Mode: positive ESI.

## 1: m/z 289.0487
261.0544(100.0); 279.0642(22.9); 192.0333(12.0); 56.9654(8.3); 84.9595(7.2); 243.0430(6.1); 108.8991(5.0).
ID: Best ion formula, uncertain: C18H9O4+. This scan alone may not settle the call. Confidence 0.55. tR 0.9 min.
Fragment ions: 261.0544 C17H9O3+ (loss of CO)

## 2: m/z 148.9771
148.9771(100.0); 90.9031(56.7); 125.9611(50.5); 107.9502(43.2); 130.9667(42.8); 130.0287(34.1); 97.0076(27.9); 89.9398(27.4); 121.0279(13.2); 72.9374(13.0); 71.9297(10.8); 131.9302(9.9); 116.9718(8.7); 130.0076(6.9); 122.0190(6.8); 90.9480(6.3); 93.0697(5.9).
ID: Reads as inorganic or metal-containing ion. Confidence 0.80. tR 0.8 min.

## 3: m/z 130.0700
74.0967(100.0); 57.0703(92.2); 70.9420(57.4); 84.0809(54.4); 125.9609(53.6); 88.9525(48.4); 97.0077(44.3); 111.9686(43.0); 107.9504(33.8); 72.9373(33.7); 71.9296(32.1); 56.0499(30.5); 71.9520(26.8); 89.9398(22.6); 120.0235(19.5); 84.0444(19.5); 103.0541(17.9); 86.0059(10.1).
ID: By mass alone: 84.0809 C5H10N+, 57.0703 C4H9+, 56.0499 C3H6N+. Possible markers: 84.0809 (lysine or pipecolate immonium). tR 0.9 min.

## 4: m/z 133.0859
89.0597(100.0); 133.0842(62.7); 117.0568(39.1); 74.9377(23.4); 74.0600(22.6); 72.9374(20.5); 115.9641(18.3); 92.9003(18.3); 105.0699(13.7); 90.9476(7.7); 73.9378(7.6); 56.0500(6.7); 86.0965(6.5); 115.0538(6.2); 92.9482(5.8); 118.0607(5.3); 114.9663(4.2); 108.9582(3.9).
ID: Likely formula C6H12O3 ([M+H]+, ion C6H13O3+). tR 0.9 min.

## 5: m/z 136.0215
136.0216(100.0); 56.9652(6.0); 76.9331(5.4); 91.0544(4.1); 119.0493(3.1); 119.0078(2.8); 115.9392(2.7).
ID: Reads as inorganic or metal-containing ion. This scan alone may not settle the call. Confidence 0.78. tR 0.8 min.

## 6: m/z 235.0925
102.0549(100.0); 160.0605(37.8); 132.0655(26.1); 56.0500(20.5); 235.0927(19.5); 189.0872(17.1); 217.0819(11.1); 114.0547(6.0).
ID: Likely Ethylenediaminetriacetic acid, O=C(O)CNCCN(CC(=O)O)CC(=O)O (C8H14N2O6, [M+H]+). Likely class: Carboxylic acids and derivatives. Confidence 0.71. tR 0.9 min.
Ranked candidates for C8H14N2O6 [M+H]+: Ethylenediaminetriacetic acid, O=C(O)CNCCN(CC(=O)O)CC(=O)O, p=71%; something else, p=29%
Fragment ions: 235.0927 precursor; 217.0819 C8H13N2O5+ (loss of H2O); 189.0872 C7H13N2O4+ (loss of CH2O2); 160.0605 C6H10NO4+ from *CCN(CC(=O)O)CC(=O)O; 132.0655 C5H10NO3+ (loss of C3H5NO3); 114.0547 C5H8NO2+ (loss of C3H7NO4); 102.0549 C4H8NO2+ from *CCNCC(=O)O; 56.0500 C3H6N+ (loss of C5H9NO6)

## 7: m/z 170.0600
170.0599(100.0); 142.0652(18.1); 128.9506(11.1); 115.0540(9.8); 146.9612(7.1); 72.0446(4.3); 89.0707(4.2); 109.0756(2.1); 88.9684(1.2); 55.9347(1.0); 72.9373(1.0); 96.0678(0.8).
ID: [M+H-H2O]+ of C11H9NO2; best candidate, uncertain: Indoleacrylic acid, O=C(O)C=Cc1c[nH]c2ccccc12. tR 0.9 min.

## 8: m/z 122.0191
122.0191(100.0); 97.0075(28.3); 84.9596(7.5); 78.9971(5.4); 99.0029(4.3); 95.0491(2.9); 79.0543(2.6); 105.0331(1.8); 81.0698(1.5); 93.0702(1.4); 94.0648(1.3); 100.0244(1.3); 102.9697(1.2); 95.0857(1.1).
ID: Unknown. tR 0.8 min.

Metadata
Species: Homo sapiens
MS platform: Q Exactive
Preparation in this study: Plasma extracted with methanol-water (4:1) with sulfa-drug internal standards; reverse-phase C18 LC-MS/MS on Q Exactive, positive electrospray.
Method: C18 positive mode Q Exactive
Sampling clock time: 5:20
Time: Visit1
Clinical group: sleep deprivation
Material: blood plasma
Extract: methanol-water (4:1)
Study: ONR Primary - Human-Plasma
Repository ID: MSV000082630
